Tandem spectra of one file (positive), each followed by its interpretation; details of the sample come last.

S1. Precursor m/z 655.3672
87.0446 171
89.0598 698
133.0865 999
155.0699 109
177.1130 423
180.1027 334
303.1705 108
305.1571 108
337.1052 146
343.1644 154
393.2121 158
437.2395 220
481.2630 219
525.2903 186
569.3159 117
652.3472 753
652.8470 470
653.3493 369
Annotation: By mass alone: 89.0598 C4H9O2+, 87.0446 C4H7O2+. Formula: undetermined. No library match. tR 3.9 min.

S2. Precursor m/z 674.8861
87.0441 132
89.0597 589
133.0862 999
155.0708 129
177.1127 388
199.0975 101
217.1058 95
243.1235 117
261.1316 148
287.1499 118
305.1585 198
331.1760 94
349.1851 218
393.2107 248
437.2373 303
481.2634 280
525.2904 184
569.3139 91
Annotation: By mass alone: 89.0597 C4H9O2+, 87.0441 C4H7O2+. Formula: undetermined. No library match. tR 3.9 min.

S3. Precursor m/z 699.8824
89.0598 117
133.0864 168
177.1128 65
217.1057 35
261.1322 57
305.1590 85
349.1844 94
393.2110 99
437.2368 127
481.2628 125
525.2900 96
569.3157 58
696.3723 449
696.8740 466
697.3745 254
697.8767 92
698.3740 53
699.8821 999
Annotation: By mass alone: 89.0598 C4H9O2+. Formula: undetermined. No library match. tR 3.9 min.

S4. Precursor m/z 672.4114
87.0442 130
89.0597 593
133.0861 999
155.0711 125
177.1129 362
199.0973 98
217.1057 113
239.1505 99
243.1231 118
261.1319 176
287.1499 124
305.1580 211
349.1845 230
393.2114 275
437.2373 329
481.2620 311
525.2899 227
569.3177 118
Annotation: By mass alone: 89.0597 C4H9O2+, 87.0442 C4H7O2+. Formula candidates: C38H58NO9+ (score 0.14, explains 100%). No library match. tR 3.9 min.

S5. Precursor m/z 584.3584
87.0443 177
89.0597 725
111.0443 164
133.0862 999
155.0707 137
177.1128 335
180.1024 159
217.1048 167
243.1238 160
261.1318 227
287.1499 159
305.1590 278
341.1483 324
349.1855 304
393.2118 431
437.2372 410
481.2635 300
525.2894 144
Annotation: By mass alone: 89.0597 C4H9O2+, 87.0443 C4H7O2+. Formula candidates: C34H50NO7+ (score 0.16, explains 100%). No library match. tR 3.8 min.

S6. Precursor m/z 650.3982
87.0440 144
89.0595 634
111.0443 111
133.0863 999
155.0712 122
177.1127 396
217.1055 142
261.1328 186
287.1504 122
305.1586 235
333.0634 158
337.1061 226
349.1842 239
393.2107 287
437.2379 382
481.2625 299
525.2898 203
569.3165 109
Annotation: By mass alone: 89.0595 C4H9O2+, 87.0440 C4H7O2+. Formula: undetermined. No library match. tR 3.9 min.

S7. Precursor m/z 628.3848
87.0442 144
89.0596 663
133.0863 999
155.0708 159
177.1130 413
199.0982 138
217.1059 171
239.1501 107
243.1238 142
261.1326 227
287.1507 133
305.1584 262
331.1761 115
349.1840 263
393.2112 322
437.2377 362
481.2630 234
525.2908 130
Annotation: By mass alone: 89.0596 C4H9O2+, 87.0442 C4H7O2+. Formula candidates: C36H54NO8+ (score 0.10, explains 97%). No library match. tR 3.8 min.

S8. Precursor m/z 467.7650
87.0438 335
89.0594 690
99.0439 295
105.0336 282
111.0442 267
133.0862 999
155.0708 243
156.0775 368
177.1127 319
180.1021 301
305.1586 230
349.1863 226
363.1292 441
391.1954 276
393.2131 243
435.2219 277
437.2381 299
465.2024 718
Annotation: By mass alone: 89.0594 C4H9O2+, 87.0438 C4H7O2+. Formula: undetermined. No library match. tR 3.7 min.

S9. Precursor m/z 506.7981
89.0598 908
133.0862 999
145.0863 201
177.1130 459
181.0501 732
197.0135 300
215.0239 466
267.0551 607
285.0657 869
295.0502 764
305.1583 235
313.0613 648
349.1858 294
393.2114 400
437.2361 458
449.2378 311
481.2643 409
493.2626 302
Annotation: By mass alone: 89.0598 C4H9O2+. Formula: undetermined. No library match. tR 3.7 min.

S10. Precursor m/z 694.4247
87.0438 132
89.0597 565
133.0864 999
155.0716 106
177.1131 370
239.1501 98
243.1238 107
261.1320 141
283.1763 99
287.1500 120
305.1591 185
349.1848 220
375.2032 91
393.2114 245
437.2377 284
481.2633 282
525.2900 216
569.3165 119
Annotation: By mass alone: 89.0597 C4H9O2+, 87.0438 C4H7O2+. Formula: undetermined. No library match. tR 3.9 min.

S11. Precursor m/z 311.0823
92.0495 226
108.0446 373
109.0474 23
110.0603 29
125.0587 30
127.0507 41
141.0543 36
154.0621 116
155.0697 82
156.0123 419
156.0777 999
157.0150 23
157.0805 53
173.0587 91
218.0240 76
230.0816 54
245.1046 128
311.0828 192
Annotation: Likely Sulfadimethoxine, COc1cc(NS(=O)(=O)c2ccc(N)cc2)nc(OC)n1 (C12H14N4O4S, [M+H]+). Class: Benzene and substituted derivatives. tR 3.8 min.
Ranked candidates for C12H14N4O4S [M+H]+: Sulfadimethoxine, COc1cc(NS(=O)(=O)c2ccc(N)cc2)nc(OC)n1 (79%); sulphamoprine, COc1cc(OC)nc(NS(=O)(=O)c2ccc(N)cc2)n1 (9%); Sulfadoxine, COc1ncnc(NS(=O)(=O)c2ccc(N)cc2)c1OC (5%); not listed (7%)
Peak assignments: m/z 92.0495 C6H6N+ from *c1ccc(N)cc1; m/z 108.0446 C6H6NO+; m/z 127.0507 C5H7N2O2+ (C7H8N2O2S lost); m/z 155.0697 C8H11O3+ (C4H4N4OS lost); m/z 156.0123 C6H6NO2S+ from *S(=O)(=O)c1ccc(N)cc1; m/z 218.0240 C6H8N3O4S+ from *S(=O)(=O)Nc1cc(OC)nc(OC)n1; m/z 245.1046 C12H13N4O2+ (H2O2S lost); m/z 311.0828 C12H15N4O4S+ precursor

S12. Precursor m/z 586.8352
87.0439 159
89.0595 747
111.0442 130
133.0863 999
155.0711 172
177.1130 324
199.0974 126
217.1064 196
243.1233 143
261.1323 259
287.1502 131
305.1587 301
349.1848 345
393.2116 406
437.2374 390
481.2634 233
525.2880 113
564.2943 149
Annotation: By mass alone: 89.0595 C4H9O2+, 87.0439 C4H7O2+. Formula: undetermined. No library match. tR 3.7 min.

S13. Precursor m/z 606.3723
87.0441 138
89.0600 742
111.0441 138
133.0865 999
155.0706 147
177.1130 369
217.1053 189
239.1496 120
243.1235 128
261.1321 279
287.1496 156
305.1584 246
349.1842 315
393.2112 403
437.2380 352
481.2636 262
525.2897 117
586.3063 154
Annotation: By mass alone: 89.0600 C4H9O2+, 87.0441 C4H7O2+. Formula: undetermined. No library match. tR 3.8 min.

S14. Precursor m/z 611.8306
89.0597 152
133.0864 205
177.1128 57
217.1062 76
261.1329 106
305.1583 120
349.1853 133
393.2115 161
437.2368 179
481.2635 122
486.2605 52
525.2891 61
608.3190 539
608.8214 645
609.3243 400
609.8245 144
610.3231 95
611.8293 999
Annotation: By mass alone: 89.0597 C4H9O2+. Formula: undetermined. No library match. tR 3.8 min.

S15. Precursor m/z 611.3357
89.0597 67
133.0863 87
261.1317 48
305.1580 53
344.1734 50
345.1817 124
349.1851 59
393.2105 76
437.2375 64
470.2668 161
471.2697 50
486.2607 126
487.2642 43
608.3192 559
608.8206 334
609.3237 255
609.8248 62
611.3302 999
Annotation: Ion formula probably C33H45N4O7+. What was isolated is the M+2 isotope of that ion. tR 3.8 min.

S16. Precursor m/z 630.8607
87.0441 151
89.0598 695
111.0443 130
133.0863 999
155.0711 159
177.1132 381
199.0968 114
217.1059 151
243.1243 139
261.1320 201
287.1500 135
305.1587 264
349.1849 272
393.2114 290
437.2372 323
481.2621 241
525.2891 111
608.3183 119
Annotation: By mass alone: 89.0598 C4H9O2+, 87.0441 C4H7O2+. Formula: undetermined. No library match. tR 3.8 min.

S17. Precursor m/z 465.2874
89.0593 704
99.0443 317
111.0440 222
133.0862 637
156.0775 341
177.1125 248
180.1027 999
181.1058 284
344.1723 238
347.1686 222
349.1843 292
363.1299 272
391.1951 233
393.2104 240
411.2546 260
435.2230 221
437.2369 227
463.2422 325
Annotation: Precursor loses 3 H2O to 411.2546. By mass alone: 89.0593 C4H9O2+. Formula: undetermined. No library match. tR 3.7 min.

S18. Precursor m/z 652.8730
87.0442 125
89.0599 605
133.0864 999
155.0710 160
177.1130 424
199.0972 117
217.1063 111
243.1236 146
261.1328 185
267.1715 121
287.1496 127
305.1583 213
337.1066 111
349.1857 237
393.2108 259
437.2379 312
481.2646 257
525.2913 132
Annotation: By mass alone: 89.0599 C4H9O2+, 87.0442 C4H7O2+. Formula: undetermined. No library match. tR 3.8 min.

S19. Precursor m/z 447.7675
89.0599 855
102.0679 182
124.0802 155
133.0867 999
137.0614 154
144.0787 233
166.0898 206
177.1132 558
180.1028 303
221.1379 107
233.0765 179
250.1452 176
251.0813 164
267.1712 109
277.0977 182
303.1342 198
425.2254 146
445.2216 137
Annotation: By mass alone: 89.0599 C4H9O2+. Formula: undetermined. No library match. tR 3.7 min.

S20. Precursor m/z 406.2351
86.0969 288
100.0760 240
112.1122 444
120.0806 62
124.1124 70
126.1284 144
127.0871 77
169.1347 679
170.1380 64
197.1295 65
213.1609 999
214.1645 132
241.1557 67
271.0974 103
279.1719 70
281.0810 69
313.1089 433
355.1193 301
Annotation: By mass alone: 126.1284 C8H16N+, 124.1124 C8H14N+, 112.1122 C7H14N+, 86.0969 C5H12N+. Formula: undetermined. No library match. tR 3.8 min.

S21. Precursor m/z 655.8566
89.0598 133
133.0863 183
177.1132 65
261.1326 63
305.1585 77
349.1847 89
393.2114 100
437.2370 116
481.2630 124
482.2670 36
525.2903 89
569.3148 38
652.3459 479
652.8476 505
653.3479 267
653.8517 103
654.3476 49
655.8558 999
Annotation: By mass alone: 89.0598 C4H9O2+. Formula: undetermined. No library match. tR 3.9 min.

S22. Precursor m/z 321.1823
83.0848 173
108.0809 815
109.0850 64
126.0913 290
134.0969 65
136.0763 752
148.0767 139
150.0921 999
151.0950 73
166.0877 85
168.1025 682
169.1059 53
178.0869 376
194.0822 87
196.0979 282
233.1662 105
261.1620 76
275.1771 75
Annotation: Likely formula C17H24N2O4 ([M+H]+, ion C17H25N2O4+). This scan alone may not settle the call. tR 3.9 min.
Peak assignments: m/z 83.0848 C6H11+; m/z 108.0809 C7H10N+; m/z 126.0913 C7H12NO+ (C10H13NO3 lost); m/z 134.0969 C9H12N+ (C8H13NO4 lost); m/z 136.0763 C8H10NO+ (C9H15NO3 lost); m/z 148.0767 C9H10NO+ (C8H15NO3 lost); m/z 150.0921 C9H12NO+ (C8H13NO3 lost); m/z 166.0877 C9H12NO2+ (C8H13NO2 lost); m/z 168.1025 C9H14NO2+ (C8H11NO2 lost); m/z 178.0869 C10H12NO2+ (C7H13NO2 lost); m/z 194.0822 C10H12NO3+ (C7H13NO lost); m/z 196.0979 C10H14NO3+ (C7H11NO lost); m/z 233.1662 C14H21N2O+ (C3H4O3 lost); m/z 261.1620 C15H21N2O2+ (C2H4O2 lost); m/z 275.1771 C16H23N2O2+ (CH2O2 lost)

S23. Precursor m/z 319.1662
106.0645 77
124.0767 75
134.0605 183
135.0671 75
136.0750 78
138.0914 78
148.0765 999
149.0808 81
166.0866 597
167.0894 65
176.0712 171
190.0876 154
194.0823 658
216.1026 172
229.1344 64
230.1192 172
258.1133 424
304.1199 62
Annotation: Likely formula C17H22N2O4 ([M+H]+, ion C17H23N2O4+). tR 3.8 min.
Peak assignments: m/z 106.0645 C7H8N+; m/z 124.0767 C7H10NO+ (C10H13NO3 lost); m/z 134.0605 C8H8NO+ (C9H15NO3 lost); m/z 136.0750 C8H10NO+ (C9H13NO3 lost); m/z 138.0914 C8H12NO+ (C9H11NO3 lost); m/z 148.0765 C9H10NO+ (C8H13NO3 lost); m/z 166.0866 C9H12NO2+ (C8H11NO2 lost); m/z 176.0712 C10H10NO2+ (C7H13NO2 lost); m/z 190.0876 C11H12NO2+ (C6H11NO2 lost); m/z 194.0823 C10H12NO3+ (C7H11NO lost); m/z 216.1026 C13H14NO2+ (C4H9NO2 lost); m/z 229.1344 C14H17N2O+ (C3H6O3 lost); m/z 230.1192 C14H16NO2+ (C3H7NO2 lost); m/z 258.1133 C15H16NO3+ (C2H7NO lost)

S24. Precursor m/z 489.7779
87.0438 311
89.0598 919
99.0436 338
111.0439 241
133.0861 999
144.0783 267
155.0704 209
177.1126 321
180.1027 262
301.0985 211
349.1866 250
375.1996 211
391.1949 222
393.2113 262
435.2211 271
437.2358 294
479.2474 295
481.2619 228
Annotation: By mass alone: 89.0598 C4H9O2+, 87.0438 C4H7O2+. Formula: undetermined. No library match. tR 3.8 min.

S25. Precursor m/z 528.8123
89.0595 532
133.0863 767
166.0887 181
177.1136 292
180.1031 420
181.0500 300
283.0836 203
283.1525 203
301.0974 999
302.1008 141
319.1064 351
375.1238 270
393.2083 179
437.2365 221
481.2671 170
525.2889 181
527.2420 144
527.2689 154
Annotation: By mass alone: 89.0595 C4H9O2+. Formula: undetermined. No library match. tR 3.8 min.

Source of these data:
Source: Homo sapiens
Instrument: impact
Material: feces
Clinical group: type 1 diabetes
Method: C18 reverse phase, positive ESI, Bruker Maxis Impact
Extract: methanol-water (1:1)
Data set: SEED Grants - - Fecal
